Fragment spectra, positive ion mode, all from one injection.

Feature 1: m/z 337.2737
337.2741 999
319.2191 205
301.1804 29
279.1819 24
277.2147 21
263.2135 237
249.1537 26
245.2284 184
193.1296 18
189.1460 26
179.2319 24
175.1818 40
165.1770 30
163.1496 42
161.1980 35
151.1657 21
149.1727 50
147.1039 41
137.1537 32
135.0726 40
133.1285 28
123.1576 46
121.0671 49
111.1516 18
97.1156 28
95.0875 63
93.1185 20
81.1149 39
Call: Best ion formula, uncertain: C21H37O3+. Retention 1354 s.

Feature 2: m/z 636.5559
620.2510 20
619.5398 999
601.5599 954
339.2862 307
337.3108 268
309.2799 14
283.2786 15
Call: Best ion formula, uncertain: C39H74NO5+. This scan alone may not settle the call. Much of the strong signal is not assigned to this ion. Retention 1348 s.

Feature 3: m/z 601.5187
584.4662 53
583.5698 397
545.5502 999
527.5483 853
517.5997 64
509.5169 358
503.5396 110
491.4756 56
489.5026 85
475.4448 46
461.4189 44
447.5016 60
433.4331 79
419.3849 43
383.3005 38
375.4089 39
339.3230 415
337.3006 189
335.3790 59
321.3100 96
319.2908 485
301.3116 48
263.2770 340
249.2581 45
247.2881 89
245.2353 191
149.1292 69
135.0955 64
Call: Best ion formula, uncertain: C39H69O4+. This scan alone may not settle the call. Retention 1351 s.

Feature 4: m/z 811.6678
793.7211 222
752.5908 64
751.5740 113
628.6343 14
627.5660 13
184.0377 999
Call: Probably SM 42:3;O2, C47H91N2O6P, as [M+H]+. This scan alone may not settle the call. Retention 1329 s.
Annotated peaks: 184.0377 C4H11NO5P+

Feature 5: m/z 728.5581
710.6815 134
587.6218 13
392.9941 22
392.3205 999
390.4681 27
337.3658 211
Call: A weak lead: PE 36:1, C41H80NO8P, [M+H-H2O]+. Retention 1326 s.

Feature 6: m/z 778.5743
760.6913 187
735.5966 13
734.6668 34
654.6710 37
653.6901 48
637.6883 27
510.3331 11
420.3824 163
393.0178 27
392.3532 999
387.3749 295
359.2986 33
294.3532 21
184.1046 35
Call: Best ion formula, uncertain: C45H81NO7P+. Retention 1343 s.
Annotated peaks: 392.3532 C25H46NO2+ | 420.3824 C27H50NO2+

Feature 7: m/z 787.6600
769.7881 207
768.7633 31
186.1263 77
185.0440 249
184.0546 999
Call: Best ion formula, uncertain: C45H90N2O6P+. The selected precursor is its M+2 isotope peak. Retention 1332 s.

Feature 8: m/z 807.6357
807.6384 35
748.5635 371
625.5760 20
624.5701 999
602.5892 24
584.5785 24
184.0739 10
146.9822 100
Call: A weak lead: SM 40:2;O2, C45H89N2O6P, [M+Na]+. Retention 1342 s.
Annotated peaks: 146.9822 C2H5NaO4P+ | 748.5635 C42H80NNaO6P+ (loss of C3H9N) | 807.6384 C45H89N2NaO6P+ (precursor)

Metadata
Source: Homo sapiens
Mass spectrometer: LTQ Velos ETD
Material: blood plasma
Method: LC-MS/MS lipidomics, positive mode
Data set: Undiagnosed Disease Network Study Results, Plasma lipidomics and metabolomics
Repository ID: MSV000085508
